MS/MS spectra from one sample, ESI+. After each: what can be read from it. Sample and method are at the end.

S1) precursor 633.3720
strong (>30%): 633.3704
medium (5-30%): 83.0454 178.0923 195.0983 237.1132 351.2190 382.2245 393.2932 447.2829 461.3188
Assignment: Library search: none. Tentative formulas, best first: C37H54NaO7+ (score 0.13, explains 84%). Eluted at 3.1 min.

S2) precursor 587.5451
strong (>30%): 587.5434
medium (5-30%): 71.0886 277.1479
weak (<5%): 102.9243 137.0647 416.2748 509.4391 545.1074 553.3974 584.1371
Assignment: Composition C36H72N2NaO2+; not identified further. Another ion of the same compound would help confirm this. Eluted at 3.1 min.

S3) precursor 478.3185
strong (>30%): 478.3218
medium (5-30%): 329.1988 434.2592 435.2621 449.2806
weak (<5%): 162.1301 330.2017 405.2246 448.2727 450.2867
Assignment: Likely formula C33H39N3 ([M+H]+, ion C33H40N3+). Class: Benzene and substituted derivatives. Eluted at 3.1 min.
Ranked candidates: CCN=C1C=CC(=C(c2ccc(N(CC)CC)cc2)c2ccc(N(CC)CC)cc2)c2ccccc21 as [M+H]+: 0.53; cascade blue, CCNc1cc(C(=C2C=CC(=[N+](CC)CC)C=C2)c2ccc(N(CC)CC)cc2)cc2ccccc12 as [M]+: 0.08; CCN=C1C=C(c2ccc(N(CC)CC)cc2)C(=Cc2ccc(N(CC)CC)cc2)c2ccccc21 as [M+H]+: 0.06; none of these: 0.33
Assigned peaks: 329.1988 C23H25N2+; 434.2592 C30H32N3+ loss of C3H8; 448.2727 C31H34N3+ loss of C2H6; 450.2867 C31H36N3+ loss of C2H4; 478.3218 C33H40N3+ precursor

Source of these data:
Mass spectrometer: Agilent QTOF
Medium: CGA
Run type: medium control
Data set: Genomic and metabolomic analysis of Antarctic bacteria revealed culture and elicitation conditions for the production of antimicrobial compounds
Keywords: Metabolome, Antarctic, Bacteria
